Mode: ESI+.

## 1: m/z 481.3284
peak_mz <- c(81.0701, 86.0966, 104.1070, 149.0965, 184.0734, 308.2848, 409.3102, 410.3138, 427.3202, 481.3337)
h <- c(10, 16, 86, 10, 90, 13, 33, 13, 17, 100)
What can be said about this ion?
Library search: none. No formula scored well. Fragments with one fitting formula: 149.0965 C10H13O+, 104.1070 C5H14NO+, 86.0966 C5H12N+, 81.0701 C6H9+. RT = 300 s

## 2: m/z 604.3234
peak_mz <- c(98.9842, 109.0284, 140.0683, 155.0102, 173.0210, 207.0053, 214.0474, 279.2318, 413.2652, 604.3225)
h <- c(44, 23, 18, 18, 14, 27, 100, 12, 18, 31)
ion <- c(NA, "C6H5O2+", "C5H11NNaO2+", NA, "C8H6NaO3+", NA, "C10H9NNaO3+", "C18H31O2+", "C24H38NaO4+", "C34H47NNaO7+ (precursor)")
What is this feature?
C34H47NNaO7+; most likely C34H47NO7 as [M+Na]+. No structure assigned. This scan alone may not settle the call. RT = 302 s.
Chance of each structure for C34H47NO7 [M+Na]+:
  CC(CCC(=O)O)C1CCC2C3C(O)CC4CC(OC(=O)CC5C(=O)Nc6ccccc65)CCC4(C)C3CC(O)C12C (in silico) 0.14
  other 0.86

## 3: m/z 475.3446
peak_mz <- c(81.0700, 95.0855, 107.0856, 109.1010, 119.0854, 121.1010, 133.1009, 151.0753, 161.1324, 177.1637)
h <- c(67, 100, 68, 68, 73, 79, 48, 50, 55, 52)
ion <- c("C6H9+", "C7H11+", "C8H11+", "C8H13+", "C9H11+", NA, "C10H13+", "C9H11O2+", "C12H17+", "C13H21+")
What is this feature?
C29H47O5+; most likely C29H46O5 as [M+H]+. No structure assigned. RT = 293 s.
Chance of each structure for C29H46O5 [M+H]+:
  16-Desacetylfusidic acid, CC(C)=CCCC(C(=O)O)=C1C(O)CC2(C)C1CC(O)C1C3(C)CCC(O)C(C)C3CCC12C 0.16
  other 0.84

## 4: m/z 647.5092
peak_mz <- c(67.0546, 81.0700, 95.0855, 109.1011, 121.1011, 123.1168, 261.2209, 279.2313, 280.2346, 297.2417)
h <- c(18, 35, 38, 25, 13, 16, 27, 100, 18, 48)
ion <- c("C5H7+", "C6H9+", "C7H11+", "C8H13+", NA, "C9H15+", "C18H29O+", "C18H31O2+", NA, "C18H33O3+")
What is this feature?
Ion formula probably C36H71O9+. This ion alone may not settle the call. RT = 295 s

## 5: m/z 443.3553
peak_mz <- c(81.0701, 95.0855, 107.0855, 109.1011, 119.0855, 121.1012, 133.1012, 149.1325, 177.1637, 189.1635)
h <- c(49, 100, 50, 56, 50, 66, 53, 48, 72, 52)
ion <- c("C6H9+", "C7H11+", "C8H11+", "C8H13+", "C9H11+", NA, "C10H13+", "C11H17+", "C13H21+", "C14H21+")
Which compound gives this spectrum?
C29H47O3+; most likely C29H46O3 as [M+H]+. No structure assigned. RT = 297 s

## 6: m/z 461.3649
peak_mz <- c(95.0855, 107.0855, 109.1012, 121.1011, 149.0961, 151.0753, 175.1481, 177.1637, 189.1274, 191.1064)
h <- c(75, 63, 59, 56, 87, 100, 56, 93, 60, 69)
ion <- c("C7H11+", "C8H11+", "C8H13+", NA, "C10H13O+", "C9H11O2+", "C13H19+", "C13H21+", "C13H17O+", "C12H15O2+")
Identity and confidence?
C29H49O4+; most likely C29H48O4 as [M+H]+. No structure assigned. RT = 307 s

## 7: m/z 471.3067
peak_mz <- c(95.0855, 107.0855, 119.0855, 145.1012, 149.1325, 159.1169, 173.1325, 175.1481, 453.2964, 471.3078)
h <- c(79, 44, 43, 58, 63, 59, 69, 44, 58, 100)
ion <- c("C7H11+", "C8H11+", "C9H11+", "C11H13+", "C11H17+", "C12H15+", "C13H17+", "C13H19+", "C27H42NaO4+", "C27H44NaO5+ (precursor)")
What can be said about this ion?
C27H44NaO5+; most likely C27H44O5 as [M+Na]+. No structure assigned. Class: Steroids and steroid derivatives. This ion alone may not settle the call. RT = 294 s

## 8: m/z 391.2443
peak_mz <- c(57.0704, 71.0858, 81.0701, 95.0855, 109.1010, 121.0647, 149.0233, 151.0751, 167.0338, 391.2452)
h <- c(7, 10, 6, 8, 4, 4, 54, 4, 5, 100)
ion <- c("C4H9+", "C5H11+", "C6H9+", "C7H11+", "C8H13+", "C8H9O+", "C8H5O3+", "C9H11O2+", "C8H7O4+", "C21H36NaO5+ (precursor)")
Annotation?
C21H36NaO5+; most likely C21H36O5 as [M+Na]+. No structure assigned. This scan alone may not settle the call. RT = 306 s

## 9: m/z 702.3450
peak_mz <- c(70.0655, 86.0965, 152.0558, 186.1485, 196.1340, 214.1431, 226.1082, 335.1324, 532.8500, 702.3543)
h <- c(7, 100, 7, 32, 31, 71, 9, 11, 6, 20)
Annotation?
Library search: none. Tentative formulas, best first: C35H53NNaO12+ 0.14. Fragments with one fitting formula: 86.0965 C5H12N+, 70.0655 C4H8N+. RT = 303 s

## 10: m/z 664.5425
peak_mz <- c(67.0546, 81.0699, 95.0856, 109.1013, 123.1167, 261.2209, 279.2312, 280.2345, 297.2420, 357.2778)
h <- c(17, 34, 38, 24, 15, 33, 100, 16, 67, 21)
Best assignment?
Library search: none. No formula scored well. Fragments with one fitting formula: 123.1167 C9H15+, 109.1013 C8H13+, 95.0856 C7H11+, 81.0699 C6H9+, 67.0546 C5H7+. RT = 296 s

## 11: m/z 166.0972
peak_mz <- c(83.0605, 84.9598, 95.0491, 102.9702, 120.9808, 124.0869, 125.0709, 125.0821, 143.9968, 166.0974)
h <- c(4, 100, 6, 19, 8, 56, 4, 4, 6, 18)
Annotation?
C8H12N3O+; most likely C8H11N3O as [M+H]+. No structure assigned. Some main peaks are unassigned, so the spectrum may be mixed. RT = 292 s

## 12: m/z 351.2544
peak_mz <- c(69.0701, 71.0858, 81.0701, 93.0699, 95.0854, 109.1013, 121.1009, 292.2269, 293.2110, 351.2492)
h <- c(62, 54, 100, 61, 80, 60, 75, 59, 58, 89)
ion <- c("C5H9+", "C5H11+", "C6H9+", "C7H9+", "C7H11+", "C8H13+", NA, NA, "C18H29O3+", "C21H35O4+ (precursor)")
What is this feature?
A weak lead: MG 18:3;O, C21H36O5, [M+H-H2O]+. RT = 306 s

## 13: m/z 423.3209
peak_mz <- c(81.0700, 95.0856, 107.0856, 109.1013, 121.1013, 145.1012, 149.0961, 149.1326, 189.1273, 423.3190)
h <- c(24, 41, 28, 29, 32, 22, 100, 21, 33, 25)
ion <- c("C6H9+", "C7H11+", "C8H11+", "C8H13+", NA, "C11H13+", "C10H13O+", "C11H17+", "C13H17O+", "C24H43N2O4+ (precursor)")
Identity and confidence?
Ion formula probably C24H43N2O4+. The call may need more than this one scan. RT = 301 s

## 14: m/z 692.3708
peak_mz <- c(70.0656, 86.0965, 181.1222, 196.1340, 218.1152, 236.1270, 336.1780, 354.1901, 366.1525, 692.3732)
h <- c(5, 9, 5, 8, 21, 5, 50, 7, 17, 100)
ion <- c("C4H8N+", "C5H12N+", "C11H17O2+", "C11H18NO2+", "C11H17NNaO2+", NA, NA, NA, NA, "C33H55N3NaO11+ (precursor)")
What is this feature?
Ion formula probably C33H55N3NaO11+. Class: Peptidomimetics. RT = 304 s.
Chance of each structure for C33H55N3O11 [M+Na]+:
  CC(C)C1OC(=O)C(C(C)C)N(C)C(=O)C(C(C)C)OC(=O)C(C(C)C(=O)O)N(C)C(=O)C(C(C)C)OC(=O)C(C(C)C)N(C)C1=O (in silico) 0.08
  CC(C)C1OC(=O)C(C(C)C)N(C)C(=O)C(C(C)C)OC(=O)C(C(C)C)N(C)C(=O)C(C(C)C(=O)O)OC(=O)C(C(C)C)N(C)C1=O (in silico) 0.06
  other 0.86

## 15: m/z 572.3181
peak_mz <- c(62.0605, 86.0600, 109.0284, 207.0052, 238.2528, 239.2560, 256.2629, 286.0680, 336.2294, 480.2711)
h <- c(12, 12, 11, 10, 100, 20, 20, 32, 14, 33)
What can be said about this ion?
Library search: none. Tentative formulas, best first: C25H51NO11P+ 0.16. Fragments with one fitting formula: 86.0600 C4H8NO+, 62.0605 C2H8NO+. RT = 294 s

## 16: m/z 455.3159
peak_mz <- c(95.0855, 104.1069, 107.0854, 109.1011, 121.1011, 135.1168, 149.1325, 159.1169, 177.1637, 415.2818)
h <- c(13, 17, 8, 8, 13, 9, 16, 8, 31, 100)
ion <- c("C7H11+", NA, "C8H11+", "C8H13+", NA, "C10H15+", "C11H17+", "C12H15+", "C13H21+", "C26H39O4+")
What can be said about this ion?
Ion formula probably C29H43O4+. RT = 296 s

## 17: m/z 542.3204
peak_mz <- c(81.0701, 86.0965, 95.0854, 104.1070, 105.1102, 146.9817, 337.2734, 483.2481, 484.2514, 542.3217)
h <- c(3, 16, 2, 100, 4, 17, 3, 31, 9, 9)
ion <- c(NA, "C5H12N+", NA, "C5H14NO+", NA, "C2H5NaO4P+", NA, "C23H41NaO7P+", NA, "C26H50NNaO7P+ (precursor)")
What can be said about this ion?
C26H50NNaO7P+; most likely C26H50NO7P as [M+Na]+. No structure assigned. Class: Glycerophospholipids. RT = 304 s

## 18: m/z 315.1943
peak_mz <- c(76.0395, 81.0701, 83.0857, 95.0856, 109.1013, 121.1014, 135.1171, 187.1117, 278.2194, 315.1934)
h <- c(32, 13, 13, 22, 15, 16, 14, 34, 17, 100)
ion <- c(NA, "C6H9+", "C6H11+", "C7H11+", "C8H13+", NA, "C10H15+", "C13H15O+", NA, "C20H27O3+ (precursor)")
What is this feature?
C20H27O3+; most likely C20H26O3 as [M+H]+. No structure assigned. RT = 308 s.
Chance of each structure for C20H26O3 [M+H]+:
  CC(C)c1ccc2c(c1)C(=O)CC1C(C)(C(=O)O)CCCC21C 0.15
  CC(C)c1ccc2c(c1)C(=O)CC1C(C)(OC=O)CCCC21C 0.05
  other 0.80

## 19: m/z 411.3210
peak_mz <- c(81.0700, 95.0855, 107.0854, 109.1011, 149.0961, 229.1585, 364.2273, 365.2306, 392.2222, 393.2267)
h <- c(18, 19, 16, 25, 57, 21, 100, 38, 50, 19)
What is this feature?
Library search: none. No formula scored well. Fragments with one fitting formula: 109.1011 C8H13+, 107.0854 C8H11+, 95.0855 C7H11+, 81.0700 C6H9+. RT = 306 s

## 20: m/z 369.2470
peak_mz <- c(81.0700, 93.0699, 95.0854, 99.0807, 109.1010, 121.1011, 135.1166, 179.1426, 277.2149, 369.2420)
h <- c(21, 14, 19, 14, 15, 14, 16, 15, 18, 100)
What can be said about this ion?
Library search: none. No formula scored well. Fragments with one fitting formula: 135.1166 C10H15+, 109.1010 C8H13+, 95.0854 C7H11+, 93.0699 C7H9+, 81.0700 C6H9+. RT = 306 s

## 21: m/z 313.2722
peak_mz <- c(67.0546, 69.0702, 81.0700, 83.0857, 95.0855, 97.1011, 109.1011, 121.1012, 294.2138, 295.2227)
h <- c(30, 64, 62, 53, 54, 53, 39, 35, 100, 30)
ion <- c("C5H7+", "C5H9+", "C6H9+", "C6H11+", "C7H11+", "C7H13+", "C8H13+", NA, NA, NA)
What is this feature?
The ion is C19H37O3+. RT = 305 s

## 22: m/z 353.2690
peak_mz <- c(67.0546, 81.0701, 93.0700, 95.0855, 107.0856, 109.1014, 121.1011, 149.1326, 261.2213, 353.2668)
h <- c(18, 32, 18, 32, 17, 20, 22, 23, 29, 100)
ion <- c("C5H7+", "C6H9+", "C7H9+", "C7H11+", "C8H11+", "C8H13+", NA, "C11H17+", "C18H29O+", "C21H37O4+ (precursor)")
Annotation?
A weak lead: MG 18:3, C21H36O4, [M+H]+. RT = 303 s

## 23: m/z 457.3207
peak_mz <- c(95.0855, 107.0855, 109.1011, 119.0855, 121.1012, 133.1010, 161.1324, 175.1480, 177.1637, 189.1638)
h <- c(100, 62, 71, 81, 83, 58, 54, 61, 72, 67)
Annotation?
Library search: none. Tentative formulas, best first: C31H41N2O+ 0.38. Fragments with one fitting formula: 161.1324 C12H17+, 133.1010 C10H13+, 119.0855 C9H11+, 109.1011 C8H13+, 107.0855 C8H11+, 95.0855 C7H11+. RT = 292 s

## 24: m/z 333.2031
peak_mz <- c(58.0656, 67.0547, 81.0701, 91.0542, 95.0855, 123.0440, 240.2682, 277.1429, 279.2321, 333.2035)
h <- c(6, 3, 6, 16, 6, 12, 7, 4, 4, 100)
ion <- c(NA, "C5H7+", "C6H9+", "C7H7+", "C7H11+", "C7H7O2+", NA, NA, NA, "C18H30NaO4+ (precursor)")
Which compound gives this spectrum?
Ion formula probably C18H30NaO4+. RT = 309 s

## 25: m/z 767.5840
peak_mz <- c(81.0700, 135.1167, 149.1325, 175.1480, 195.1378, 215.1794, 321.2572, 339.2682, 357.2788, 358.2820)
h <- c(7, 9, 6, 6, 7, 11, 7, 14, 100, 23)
ion <- c("C6H9+", "C10H15+", "C11H17+", "C13H19+", "C12H19O2+", "C16H23+", "C24H33+", "C24H35O+", "C24H37O2+", NA)
Identity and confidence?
Tentatively CC(CCC(=O)OC1CCC2(C)C(CCC3C2CC(O)C2(C)C(C(C)CCC(=O)O)CCC32)C1)C1CCC2C3CCC4CC(O)CCC4(C)C3CC(O)C12C or a related isomer (C48H78O7, [M+H]+). RT = 298 s

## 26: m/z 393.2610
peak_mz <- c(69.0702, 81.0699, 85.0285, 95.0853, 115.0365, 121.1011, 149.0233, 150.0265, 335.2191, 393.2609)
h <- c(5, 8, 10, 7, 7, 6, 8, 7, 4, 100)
ion <- c("C5H9+", "C6H9+", "C4H5O2+", "C7H11+", NA, NA, "C8H5O3+", NA, NA, "C23H37O5+ (precursor)")
What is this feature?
Ion formula probably C23H37O5+. This scan alone may not settle the call. RT = 302 s

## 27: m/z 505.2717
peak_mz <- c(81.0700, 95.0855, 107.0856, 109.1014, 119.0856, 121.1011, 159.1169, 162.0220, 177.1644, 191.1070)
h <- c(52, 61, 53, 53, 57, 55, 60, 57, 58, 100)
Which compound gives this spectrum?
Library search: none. Tentative formulas, best first: C28H42O6P+ 0.15; C27H41N2O5S+ 0.15. Fragments with one fitting formula: 159.1169 C12H15+, 119.0856 C9H11+, 109.1014 C8H13+, 107.0856 C8H11+, 95.0855 C7H11+, 81.0700 C6H9+. RT = 293 s

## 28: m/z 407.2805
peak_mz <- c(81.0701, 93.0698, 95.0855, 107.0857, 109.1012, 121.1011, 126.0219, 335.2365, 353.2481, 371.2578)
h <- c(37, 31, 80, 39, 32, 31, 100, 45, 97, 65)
ion <- c("C6H9+", "C7H9+", "C7H11+", "C8H11+", "C8H13+", NA, NA, "C24H31O+", "C24H33O2+", "C24H35O3+")
What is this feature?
C24H39O5+; most likely C24H38O5 as [M+H]+. No structure assigned. Class: Steroids and steroid derivatives. RT = 295 s

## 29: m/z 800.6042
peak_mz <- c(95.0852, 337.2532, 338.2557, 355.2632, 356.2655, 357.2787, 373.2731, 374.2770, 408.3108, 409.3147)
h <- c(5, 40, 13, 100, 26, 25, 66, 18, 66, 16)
ion <- c("C7H11+", "C24H33O+", NA, "C24H35O2+", NA, "C24H37O2+", "C24H37O3+", NA, "C24H42NO4+", NA)
Annotation?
Ion formula probably C48H82NO8+. This ion alone may not settle the call. RT = 300 s

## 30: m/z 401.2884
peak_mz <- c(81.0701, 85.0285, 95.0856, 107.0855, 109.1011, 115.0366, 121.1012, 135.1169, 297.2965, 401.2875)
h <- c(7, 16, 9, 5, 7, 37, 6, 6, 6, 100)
ion <- c("C6H9+", "C4H5O2+", "C7H11+", "C8H11+", "C8H13+", "C3H8NaO3+", NA, "C10H15+", NA, "C20H42NaO6+ (precursor)")
Annotation?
Ion formula probably C20H42NaO6+. This scan alone may not settle the call. RT = 308 s

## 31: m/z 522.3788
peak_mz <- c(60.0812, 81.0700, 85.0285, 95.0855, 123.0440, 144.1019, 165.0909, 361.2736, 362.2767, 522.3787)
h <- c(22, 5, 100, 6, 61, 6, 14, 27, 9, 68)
ion <- c("C3H10N+", "C6H9+", "C4H5O2+", "C7H11+", "C7H7O2+", "C7H14NO2+", "C10H13O2+", "C23H37O3+", NA, "C30H52NO6+ (precursor)")
What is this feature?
C30H52NO6+; most likely C30H51NO6 as [M+H]+. No structure assigned. Class: Fatty Acyls. RT = 295 s.
Chance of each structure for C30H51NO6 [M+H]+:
  C[N+](C)(C)CC(CC(=O)[O-])OC(=O)CCCCCCCCCCCCCCCCc1cc(O)cc(O)c1 (in silico) 0.13
  CC(CCCCCCCCCCCCCCc1cc(O)cc(O)c1)C(=O)OC(CC(=O)[O-])C[N+](C)(C)C (in silico) 0.04
  other 0.83

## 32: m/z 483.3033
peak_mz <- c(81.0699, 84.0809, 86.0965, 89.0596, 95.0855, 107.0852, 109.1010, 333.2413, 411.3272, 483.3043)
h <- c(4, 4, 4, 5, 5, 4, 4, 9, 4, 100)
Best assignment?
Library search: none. No formula scored well. Fragments with one fitting formula: 109.1010 C8H13+, 107.0852 C8H11+, 95.0855 C7H11+, 89.0596 C4H9O2+, 86.0965 C5H12N+, 84.0809 C5H10N+, 81.0699 C6H9+. RT = 310 s

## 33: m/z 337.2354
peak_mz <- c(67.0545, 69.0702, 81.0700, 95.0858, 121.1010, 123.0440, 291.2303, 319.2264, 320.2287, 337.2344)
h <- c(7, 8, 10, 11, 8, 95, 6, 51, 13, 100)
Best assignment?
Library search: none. Tentative formulas, best first: C20H33O4+ 0.90. If C20H33O4+: fragments: 319.2264 C20H31O3+, 291.2303 C19H31O2+, 123.0440 C7H7O2+, 95.0858 C7H11+, 81.0700 C6H9+, 69.0702 C5H9+, 67.0545 C5H7+. Losses from the precursor: H2O to 319.2264. RT = 302 s

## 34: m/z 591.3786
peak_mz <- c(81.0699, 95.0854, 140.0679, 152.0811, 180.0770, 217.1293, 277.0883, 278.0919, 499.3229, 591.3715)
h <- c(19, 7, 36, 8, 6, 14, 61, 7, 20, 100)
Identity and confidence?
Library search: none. No formula scored well. Fragments with one fitting formula: 152.0811 C7H10N3O+, 95.0854 C7H11+, 81.0699 C6H9+. RT = 306 s

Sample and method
Species: Mus musculus
Instrument: Q Exactive
Study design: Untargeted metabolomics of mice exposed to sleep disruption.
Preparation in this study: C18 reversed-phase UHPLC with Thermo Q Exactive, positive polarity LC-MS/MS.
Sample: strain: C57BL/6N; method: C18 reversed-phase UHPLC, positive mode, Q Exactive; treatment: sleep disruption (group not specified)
Project: ONR MouseStudy
